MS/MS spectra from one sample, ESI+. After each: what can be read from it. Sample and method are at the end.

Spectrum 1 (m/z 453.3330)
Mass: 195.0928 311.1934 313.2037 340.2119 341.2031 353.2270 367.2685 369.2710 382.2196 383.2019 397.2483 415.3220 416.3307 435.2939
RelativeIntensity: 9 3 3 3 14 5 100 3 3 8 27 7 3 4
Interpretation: Ion formula probably C30H45O3+. A better scan would help confirm this. Some main peaks are unassigned, so the spectrum may be mixed. tR 23.2 min.

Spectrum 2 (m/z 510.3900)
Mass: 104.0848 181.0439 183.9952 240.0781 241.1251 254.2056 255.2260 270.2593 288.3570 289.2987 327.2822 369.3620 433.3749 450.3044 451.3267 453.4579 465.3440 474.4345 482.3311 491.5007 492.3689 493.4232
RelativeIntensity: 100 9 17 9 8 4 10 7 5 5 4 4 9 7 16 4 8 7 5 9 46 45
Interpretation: Ion formula probably C26H57NO6P+. A better scan would help confirm this. tR 23.2 min.

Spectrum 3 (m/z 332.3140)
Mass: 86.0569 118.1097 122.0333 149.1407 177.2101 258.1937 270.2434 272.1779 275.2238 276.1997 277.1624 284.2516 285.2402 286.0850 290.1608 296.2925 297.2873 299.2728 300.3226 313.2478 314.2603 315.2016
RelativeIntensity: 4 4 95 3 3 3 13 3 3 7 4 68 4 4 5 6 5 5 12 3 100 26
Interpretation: Ion formula probably C19H42NO3+. A better scan would help confirm this. tR 23.3 min.

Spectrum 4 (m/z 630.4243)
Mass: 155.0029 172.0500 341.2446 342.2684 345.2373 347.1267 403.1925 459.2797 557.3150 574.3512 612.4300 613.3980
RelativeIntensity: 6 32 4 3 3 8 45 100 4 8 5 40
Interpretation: Neutral losses: NH3 to 613.3980. Candidate ion formulas, none certain: C39H56N3O4+, score 0.25; C36H60N3O4S+, score 0.25. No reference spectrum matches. tR 23.3 min.

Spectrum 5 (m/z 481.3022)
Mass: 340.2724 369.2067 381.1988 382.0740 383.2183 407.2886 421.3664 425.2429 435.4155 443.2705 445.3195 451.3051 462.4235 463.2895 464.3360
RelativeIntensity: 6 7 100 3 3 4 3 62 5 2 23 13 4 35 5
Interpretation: Neutral losses: H2O to 463.2895, C4H8 to 425.2429. Candidate ion formulas, none certain: C27H42N2NaO4+, score 0.10. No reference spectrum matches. tR 23.4 min.

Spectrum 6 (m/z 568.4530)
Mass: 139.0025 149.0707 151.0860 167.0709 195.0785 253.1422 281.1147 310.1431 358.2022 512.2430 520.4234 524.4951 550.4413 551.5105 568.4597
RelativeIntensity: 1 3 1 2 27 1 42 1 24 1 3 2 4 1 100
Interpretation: Ion formula probably C33H62NO6+. A better scan would help confirm this. tR 23.4 min.

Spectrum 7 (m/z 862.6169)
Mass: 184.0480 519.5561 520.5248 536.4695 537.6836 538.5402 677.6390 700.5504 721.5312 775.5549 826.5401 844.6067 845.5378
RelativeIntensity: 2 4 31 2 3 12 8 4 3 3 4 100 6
annotation: - - - - - - [C44H85O4+] [C43H74NO6+] - - - [C46H86NO12+ loss of H2O] -
Interpretation: A weak lead: Hex2Cer 34:1;O2, C46H87NO13, [M+H]+. A better scan would help confirm this. tR 23.5 min.

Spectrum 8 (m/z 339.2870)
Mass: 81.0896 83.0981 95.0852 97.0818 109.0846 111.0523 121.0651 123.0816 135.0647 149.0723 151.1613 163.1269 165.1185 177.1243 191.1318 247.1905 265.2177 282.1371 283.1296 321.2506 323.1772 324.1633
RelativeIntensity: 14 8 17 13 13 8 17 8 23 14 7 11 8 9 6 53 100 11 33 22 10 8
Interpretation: Ion formula probably C21H39O3+. tR 23.6 min.

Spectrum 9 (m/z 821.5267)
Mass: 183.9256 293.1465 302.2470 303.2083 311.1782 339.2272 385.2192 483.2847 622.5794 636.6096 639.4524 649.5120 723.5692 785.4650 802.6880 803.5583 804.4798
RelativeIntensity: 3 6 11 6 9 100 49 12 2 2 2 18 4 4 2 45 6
annotation: - - - - - - [C20H33O7+] [C26H44O6P+] - - - - - - - - -
Interpretation: C46H78O10P+; most likely C46H77O10P as [M+H]+. No structure assigned. A better scan would help confirm this. tR 23.6 min.

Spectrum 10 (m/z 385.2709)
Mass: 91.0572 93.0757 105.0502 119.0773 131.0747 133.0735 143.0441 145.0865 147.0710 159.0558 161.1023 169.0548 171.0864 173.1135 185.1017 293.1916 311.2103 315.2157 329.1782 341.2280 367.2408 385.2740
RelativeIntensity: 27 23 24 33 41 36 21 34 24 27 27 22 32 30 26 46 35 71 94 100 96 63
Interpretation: Ion formula probably C25H37O3+. A better scan would help confirm this. Some main peaks are unassigned, so the spectrum may be mixed. tR 23.6 min.

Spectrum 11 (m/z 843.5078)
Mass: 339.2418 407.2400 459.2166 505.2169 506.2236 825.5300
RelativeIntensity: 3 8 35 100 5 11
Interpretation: Ion formula probably C46H77NaO10P+. tR 23.6 min.

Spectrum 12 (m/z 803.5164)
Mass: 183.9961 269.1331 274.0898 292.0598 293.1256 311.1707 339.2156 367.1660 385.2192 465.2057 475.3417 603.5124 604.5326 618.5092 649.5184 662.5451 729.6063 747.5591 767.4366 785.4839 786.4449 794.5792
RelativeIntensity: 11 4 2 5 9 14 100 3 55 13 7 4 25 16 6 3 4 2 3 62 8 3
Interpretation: Ion formula probably C46H76O9P+. A better scan would help confirm this. tR 23.7 min.

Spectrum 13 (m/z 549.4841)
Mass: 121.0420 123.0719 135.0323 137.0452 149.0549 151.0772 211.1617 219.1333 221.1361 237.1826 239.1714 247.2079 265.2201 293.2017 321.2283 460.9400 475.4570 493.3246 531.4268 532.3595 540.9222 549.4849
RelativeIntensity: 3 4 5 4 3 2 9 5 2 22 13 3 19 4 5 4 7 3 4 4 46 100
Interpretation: Ion formula C35H65O4+; adduct and structure open. A better scan would help confirm this. tR 23.8 min.

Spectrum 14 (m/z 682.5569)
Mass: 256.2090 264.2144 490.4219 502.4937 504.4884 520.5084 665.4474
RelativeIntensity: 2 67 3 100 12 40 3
annotation: - [C13H30NO4+] - [C34H64NO+] - [C34H66NO2+] -
Interpretation: Likely the lipid HexCer 34:1;O2 (C40H77NO8, [M+H-H2O]+). tR 23.8 min.

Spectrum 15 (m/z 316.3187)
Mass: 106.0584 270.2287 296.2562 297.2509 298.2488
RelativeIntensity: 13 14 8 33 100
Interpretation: Ion formula probably C19H42NO2+. tR 24.0 min.

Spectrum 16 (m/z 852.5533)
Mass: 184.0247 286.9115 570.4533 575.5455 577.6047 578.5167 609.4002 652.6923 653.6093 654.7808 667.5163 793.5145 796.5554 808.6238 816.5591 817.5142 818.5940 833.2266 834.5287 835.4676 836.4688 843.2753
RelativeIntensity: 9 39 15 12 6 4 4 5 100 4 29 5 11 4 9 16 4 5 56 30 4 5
annotation: [C7H6NO5+] - [C29H65NO7P+] [C35H76O3P+] - - - - [C41H81O5+] - [C39H71O8+] [C41H78O12P+ loss of C2H5NO] - - - [C43H78O12P+ loss of H2O + NH3] - - - - - -
Interpretation: Ion formula probably C43H83NO13P+. Another ion of the same compound would help confirm this. tR 24.1 min.

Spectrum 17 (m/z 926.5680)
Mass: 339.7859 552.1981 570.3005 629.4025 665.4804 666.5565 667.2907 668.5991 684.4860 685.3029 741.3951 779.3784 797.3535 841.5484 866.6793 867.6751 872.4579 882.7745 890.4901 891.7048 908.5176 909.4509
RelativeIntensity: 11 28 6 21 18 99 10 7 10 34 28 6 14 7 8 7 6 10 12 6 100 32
annotation: - - [C25H49NO11P+] - - - - - - [C33H50O13P+] [C38H62O12P+] - - - - - - - - - - -
Interpretation: Ion formula probably C49H85NO13P+. A better scan would help confirm this. tR 24.1 min.

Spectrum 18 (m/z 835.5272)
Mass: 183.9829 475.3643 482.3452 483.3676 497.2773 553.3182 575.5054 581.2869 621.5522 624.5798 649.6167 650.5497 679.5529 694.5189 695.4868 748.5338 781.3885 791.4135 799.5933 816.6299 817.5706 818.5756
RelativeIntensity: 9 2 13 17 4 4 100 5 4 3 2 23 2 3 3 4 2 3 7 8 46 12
annotation: - - - [C28H51O6+] - - [C37H67O4+] - - - - - - - - - - - - - - -
Interpretation: C43H80O13P+; most likely C43H79O13P as [M+H]+. No structure assigned. tR 24.1 min.

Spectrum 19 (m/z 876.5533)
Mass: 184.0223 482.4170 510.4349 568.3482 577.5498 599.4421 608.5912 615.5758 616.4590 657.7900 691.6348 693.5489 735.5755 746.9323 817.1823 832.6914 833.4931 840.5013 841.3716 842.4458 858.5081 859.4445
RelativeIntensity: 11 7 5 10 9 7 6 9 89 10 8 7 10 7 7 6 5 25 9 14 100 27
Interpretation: Ion formula probably C45H83NO13P+. Another ion of the same compound would help confirm this. Some main peaks are unassigned, so the spectrum may be mixed. tR 24.2 min.

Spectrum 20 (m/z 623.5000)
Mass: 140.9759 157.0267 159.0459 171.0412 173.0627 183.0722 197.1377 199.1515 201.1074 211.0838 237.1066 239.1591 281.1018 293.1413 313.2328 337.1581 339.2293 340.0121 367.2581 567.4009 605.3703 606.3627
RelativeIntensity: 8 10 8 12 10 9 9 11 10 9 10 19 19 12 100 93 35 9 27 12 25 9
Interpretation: Ion formula C41H67O4+; adduct and structure open. A better scan would help confirm this. tR 24.3 min.

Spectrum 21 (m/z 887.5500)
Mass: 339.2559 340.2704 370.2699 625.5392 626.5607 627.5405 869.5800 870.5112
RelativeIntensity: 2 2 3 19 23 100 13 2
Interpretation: A weak lead: PI 38:5, C47H81O13P, [M+H]+. The selected precursor is its M+2 isotope peak. tR 24.5 min.

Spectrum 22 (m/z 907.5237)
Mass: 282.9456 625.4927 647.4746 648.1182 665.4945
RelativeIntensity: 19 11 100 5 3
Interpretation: C47H81NaO13P+; most likely C47H81O13P as [M+Na]+. No structure assigned. A better scan would help confirm this. tR 24.5 min.

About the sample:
Source: Homo sapiens
Acquired on: LTQ Orbitrap Velos
Preparation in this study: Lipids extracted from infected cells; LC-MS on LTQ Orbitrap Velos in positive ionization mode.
Treatment: icSARS-CoV infection
Time: 60 h post-infection
Material: cells
Method: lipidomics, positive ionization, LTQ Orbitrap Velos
Dose: MOI 5
Strain: 2B4
Study: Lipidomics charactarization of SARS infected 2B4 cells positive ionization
Tags: proteomics
